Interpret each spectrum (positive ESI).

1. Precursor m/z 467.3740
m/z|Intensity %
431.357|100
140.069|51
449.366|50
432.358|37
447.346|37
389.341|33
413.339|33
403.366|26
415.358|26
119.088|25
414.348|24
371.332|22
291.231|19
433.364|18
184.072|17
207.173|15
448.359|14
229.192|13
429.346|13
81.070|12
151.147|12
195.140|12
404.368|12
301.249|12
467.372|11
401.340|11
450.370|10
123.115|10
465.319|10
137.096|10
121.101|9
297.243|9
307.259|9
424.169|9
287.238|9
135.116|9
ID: Ion formula probably C28H51O5+. A better scan would help confirm this. It comes off at 562 s.

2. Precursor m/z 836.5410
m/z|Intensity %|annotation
184.073|100|C5H15NO4P+
833.578|16|
832.570|11|
834.587|8|
836.538|7|C46H79NO10P+ precursor
185.076|6|
125.001|6|
804.552|5|
822.563|4|
ID: [M+H]+ of C46H78NO10P; a weak lead is CCCc1oc(CCCCCCCCC(=O)OCC(COP(=O)([O-])OCC[N+](C)(C)C)OC(=O)CCCC=CCC=CCC=CCC=CCCCCCO)c(C)c1C or something close to it. Class: Glycerophospholipids. It comes off at 602 s.

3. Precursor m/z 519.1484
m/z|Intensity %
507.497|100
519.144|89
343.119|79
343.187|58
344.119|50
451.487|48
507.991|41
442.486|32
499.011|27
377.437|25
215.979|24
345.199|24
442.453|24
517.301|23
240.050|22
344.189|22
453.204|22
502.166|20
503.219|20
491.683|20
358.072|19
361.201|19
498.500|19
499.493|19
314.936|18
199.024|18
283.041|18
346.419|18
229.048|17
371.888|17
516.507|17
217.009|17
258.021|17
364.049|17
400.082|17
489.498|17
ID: Ion formula probably C23H28NaO12+. A better scan would help confirm this. Much of the strong signal is not assigned to this ion. It comes off at 203 s.

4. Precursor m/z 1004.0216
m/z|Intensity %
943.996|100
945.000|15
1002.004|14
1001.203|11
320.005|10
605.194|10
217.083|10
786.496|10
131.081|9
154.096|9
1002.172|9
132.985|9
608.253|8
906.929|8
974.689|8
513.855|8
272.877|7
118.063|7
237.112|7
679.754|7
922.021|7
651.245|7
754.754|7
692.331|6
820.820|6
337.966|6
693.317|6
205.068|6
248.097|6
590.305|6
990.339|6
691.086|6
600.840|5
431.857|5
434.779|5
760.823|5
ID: Neutral losses: C2H4O2 to 943.996. Small ions: 131.081 C5H11N2O2+. Formula: undetermined. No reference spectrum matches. It comes off at 183 s.

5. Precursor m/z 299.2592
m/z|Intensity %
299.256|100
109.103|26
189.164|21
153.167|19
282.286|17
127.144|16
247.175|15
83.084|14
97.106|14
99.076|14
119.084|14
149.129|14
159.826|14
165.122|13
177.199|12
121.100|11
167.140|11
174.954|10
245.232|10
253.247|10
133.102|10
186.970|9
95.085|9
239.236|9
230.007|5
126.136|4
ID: Ion formula C18H35O3+; adduct and structure open. A better scan would help confirm this. Much of the strong signal is not assigned to this ion. It comes off at 504 s.

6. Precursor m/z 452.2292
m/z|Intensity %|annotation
207.091|100|C14H11N2+
235.097|86|C14H11N4+ (*Cc1ccc(-c2ccccc2-c2nn[nH]n2)cc1)
434.220|72|
352.178|59|C21H24N2O3+•
180.083|22|
191.073|22|C14H9N+•
190.066|21|
208.094|21|
353.178|18|
236.102|18|
435.222|17|
153.069|15|C12H9+
206.084|15|C14H10N2+•
178.076|14|
205.074|14|C11H11NO3+•
306.164|10|
452.229|10|C24H30N5O4+ precursor
231.118|8|
179.082|7|
179.069|7|C10H11O3+
192.067|6|
379.209|6|
193.063|6|
441.034|6|
143.092|5|C5H11N4O+
154.073|5|
209.096|5|
183.102|5|C10H15O3+
404.884|4|
406.215|4|
418.235|4|
372.104|4|
227.176|4|
283.099|4|
194.070|4|
115.054|4|
ID: [M+H]+ of C24H29N5O4, probably Valeryl-4-hydroxyvalsartan, CC(O)CCC(=O)N(Cc1ccc(-c2ccccc2-c2nn[nH]n2)cc1)C(C(=O)O)C(C)C. Class: Carboxylic acids and derivatives. It comes off at 255 s.
Chance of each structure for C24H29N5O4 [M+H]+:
  0.86 Valeryl-4-hydroxyvalsartan, CC(O)CCC(=O)N(Cc1ccc(-c2ccccc2-c2nn[nH]n2)cc1)C(C(=O)O)C(C)C
  0.14 not listed

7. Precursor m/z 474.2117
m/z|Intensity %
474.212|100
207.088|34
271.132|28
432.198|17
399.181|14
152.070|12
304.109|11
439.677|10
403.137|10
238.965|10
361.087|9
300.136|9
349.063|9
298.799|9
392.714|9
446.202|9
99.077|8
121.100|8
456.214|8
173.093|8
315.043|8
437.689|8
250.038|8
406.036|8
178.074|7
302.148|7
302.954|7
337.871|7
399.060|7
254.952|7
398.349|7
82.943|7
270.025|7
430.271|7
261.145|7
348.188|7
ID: [M+Na]+ of C24H29N5O4, probably Valeryl-4-hydroxyvalsartan, CC(O)CCC(=O)N(Cc1ccc(-c2ccccc2-c2nn[nH]n2)cc1)C(C(=O)O)C(C)C. It comes off at 254 s.

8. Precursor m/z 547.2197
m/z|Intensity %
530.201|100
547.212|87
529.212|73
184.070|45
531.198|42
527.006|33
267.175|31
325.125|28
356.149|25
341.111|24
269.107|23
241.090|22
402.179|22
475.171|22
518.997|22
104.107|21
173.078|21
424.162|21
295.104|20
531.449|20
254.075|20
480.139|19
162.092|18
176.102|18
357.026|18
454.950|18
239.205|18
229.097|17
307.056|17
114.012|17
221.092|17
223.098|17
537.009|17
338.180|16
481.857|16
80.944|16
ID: Small ions: 104.107 C5H14NO+. Often a marker: 104.107 (choline); isomers are possible. Formula: undetermined. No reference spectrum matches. It comes off at 368 s.

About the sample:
Organism: Homo sapiens
Mass spectrometer: maXis 4G
Preparation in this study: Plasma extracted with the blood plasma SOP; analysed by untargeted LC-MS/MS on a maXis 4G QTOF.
Clinical group: liver cirrhosis
Material: blood plasma
Title: Nobel twin study blood plasma
